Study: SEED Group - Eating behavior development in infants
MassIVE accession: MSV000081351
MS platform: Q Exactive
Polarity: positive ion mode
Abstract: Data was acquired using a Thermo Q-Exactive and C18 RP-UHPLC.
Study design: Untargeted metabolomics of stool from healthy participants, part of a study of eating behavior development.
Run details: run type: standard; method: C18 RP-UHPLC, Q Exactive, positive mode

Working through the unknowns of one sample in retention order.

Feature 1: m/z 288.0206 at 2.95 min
68.0498; 6 <C4H6N+>
92.0495; 17 <C6H6N+>
108.0444; 43 <C6H6NO+>
109.0478; 6
110.0600; 4 <C6H8NO+>
132.0138; 4
156.0114; 100 <C6H6NO2S+>
157.0150; 17
158.0068; 20
288.0200; 5 <C10H11ClN3O3S+ precursor>
Assignment: [M+H]+ of C10H10ClN3O3S; best candidate, uncertain: Cc1onc(NS(=O)(=O)c2ccc(N)cc2)c1Cl. (p = 0.67).
Candidates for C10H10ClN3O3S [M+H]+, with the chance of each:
- Cc1onc(NS(=O)(=O)c2ccc(N)cc2)c1Cl, p=67%
- something else, p=33%

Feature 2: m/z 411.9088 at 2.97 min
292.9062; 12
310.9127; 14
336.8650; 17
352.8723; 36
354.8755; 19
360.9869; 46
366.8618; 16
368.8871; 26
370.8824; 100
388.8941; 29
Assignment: Likely inorganic or metal-containing ion. (p = 0.80)

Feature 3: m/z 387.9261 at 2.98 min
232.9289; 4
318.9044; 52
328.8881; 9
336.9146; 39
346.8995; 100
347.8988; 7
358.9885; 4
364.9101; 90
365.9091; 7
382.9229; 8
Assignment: Likely inorganic or metal-containing ion. (p = 0.80)

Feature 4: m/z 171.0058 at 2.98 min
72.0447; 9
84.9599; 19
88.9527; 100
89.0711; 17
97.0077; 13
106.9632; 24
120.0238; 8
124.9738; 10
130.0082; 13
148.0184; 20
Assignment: Tentative composition C8H4NaO3+. Another ion of the same compound would help confirm this. Much of the strong signal is not assigned to this ion.

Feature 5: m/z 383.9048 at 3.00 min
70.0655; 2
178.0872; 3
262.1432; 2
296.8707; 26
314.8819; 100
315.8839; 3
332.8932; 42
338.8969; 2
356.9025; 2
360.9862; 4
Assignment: Likely inorganic or metal-containing ion. (p = 0.80)

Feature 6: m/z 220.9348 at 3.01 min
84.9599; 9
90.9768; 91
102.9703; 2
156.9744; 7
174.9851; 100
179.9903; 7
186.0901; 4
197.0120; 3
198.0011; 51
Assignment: Likely inorganic or metal-containing ion. (p = 0.80)

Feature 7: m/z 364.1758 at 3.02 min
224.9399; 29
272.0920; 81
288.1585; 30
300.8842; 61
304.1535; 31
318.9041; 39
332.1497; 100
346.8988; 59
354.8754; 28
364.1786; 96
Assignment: Tentative composition C16H30NO6S+. A better scan would help confirm this. Much of the strong signal is not assigned to this ion.

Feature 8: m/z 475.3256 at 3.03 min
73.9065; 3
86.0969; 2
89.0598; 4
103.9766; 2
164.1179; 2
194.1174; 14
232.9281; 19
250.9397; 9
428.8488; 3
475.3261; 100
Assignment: By mass alone: 89.0598 C4H9O2+, 86.0969 C5H12N+.

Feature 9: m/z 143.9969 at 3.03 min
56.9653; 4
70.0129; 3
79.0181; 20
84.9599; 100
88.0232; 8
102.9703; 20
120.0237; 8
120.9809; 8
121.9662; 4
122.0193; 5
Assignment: Likely inorganic or metal-containing ion. (p = 0.80)

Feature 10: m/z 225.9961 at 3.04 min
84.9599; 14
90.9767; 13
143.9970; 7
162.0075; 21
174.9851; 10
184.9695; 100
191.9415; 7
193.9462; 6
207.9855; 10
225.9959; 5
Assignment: Likely inorganic or metal-containing ion. (p = 0.80)

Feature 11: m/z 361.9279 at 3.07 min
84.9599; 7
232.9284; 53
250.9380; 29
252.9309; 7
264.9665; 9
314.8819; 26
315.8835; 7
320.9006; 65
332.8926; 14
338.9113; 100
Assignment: Likely inorganic or metal-containing ion. (p = 0.80)

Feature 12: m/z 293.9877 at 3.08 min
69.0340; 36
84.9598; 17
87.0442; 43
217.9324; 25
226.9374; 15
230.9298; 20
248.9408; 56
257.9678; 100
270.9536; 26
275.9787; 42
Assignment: Likely inorganic or metal-containing ion. (p = 0.80)

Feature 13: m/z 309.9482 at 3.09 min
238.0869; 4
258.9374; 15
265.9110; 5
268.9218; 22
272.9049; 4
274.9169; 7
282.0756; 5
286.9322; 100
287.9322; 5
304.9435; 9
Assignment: Likely inorganic or metal-containing ion. (p = 0.80)

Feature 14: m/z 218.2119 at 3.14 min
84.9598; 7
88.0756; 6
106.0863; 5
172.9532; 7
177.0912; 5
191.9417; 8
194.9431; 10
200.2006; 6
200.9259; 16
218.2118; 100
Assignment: Tentative composition C12H28NO2+.

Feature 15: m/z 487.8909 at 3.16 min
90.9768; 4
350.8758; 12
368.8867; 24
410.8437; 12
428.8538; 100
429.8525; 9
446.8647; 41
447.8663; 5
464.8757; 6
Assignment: Likely inorganic or metal-containing ion. (p = 0.80)
